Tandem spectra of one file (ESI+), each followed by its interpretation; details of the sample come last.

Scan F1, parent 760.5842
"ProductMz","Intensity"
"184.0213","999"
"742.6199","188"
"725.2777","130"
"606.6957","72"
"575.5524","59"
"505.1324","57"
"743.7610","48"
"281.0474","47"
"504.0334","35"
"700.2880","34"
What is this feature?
Tentative composition C42H83NO8P+. tR 32.8 min.

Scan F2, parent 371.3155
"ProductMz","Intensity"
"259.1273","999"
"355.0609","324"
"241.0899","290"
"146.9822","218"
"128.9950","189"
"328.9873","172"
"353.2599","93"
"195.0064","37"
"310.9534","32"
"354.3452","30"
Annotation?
Ion formula C22H43O4+; adduct and structure open. A better scan would help confirm this. Some main peaks are unassigned, so the spectrum may be mixed. tR 32.8 min.

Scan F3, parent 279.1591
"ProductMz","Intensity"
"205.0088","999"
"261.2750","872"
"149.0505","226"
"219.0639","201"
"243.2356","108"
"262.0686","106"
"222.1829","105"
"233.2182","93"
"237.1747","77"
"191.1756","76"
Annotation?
Ion formula C16H23O4+; adduct and structure open. A better scan would help confirm this. Some main peaks are unassigned, so the spectrum may be mixed. tR 32.8 min.

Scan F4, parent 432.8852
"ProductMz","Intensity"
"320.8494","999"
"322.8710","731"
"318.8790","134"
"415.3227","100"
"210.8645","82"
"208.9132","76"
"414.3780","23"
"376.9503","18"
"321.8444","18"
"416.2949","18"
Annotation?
Reads as inorganic or metal-containing ion. Estimated probability 0.80. tR 33.0 min.

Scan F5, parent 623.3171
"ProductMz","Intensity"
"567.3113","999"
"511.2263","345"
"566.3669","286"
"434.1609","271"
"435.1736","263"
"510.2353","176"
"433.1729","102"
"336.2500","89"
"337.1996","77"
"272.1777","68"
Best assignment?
Tentative composition C33H51O7P2+. The selected precursor is its M+2 isotope peak. tR 33.1 min.

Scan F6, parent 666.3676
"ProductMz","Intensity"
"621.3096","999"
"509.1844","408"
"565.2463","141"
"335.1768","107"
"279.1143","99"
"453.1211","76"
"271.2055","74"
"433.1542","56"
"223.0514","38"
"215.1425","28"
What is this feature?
Formula candidates: C29H57NNaO14+ 0.11. Precursor loses C2H7N to 621.3096. tR 33.3 min.

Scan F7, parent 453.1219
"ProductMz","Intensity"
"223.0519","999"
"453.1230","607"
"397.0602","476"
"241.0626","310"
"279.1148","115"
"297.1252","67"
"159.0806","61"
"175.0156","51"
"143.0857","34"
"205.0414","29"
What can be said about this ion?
Formula candidates: C21H27O7P2+ 0.19. Precursor loses C4H8 to 397.0602. tR 33.3 min.

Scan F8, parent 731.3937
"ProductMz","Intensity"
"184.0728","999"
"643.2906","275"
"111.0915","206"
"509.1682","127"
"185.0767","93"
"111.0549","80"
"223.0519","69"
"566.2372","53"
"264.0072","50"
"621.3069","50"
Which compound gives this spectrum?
Low-mass fragments fit 111.0915 C6H11N2+, 111.0549 C5H7N2O+. tR 33.4 min.

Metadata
Sample origin: Homo sapiens
Instrument: LTQ Orbitrap Velos
Preparation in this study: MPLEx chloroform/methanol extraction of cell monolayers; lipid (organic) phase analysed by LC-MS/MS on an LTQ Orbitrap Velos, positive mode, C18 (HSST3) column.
Sample metadata: treatment: pandemic H1N1 influenza virus (Cal04); strain: Calu-3; extract: MPLEx chloroform/methanol, organic phase (lipids); material: cultured lung cells, lipid extract; method: lipidomics LC-MS/MS, positive mode, C18 column, LTQ Orbitrap Velos; time: 48 h
Title: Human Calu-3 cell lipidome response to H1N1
Keywords: omics, lipidomics, H7N9
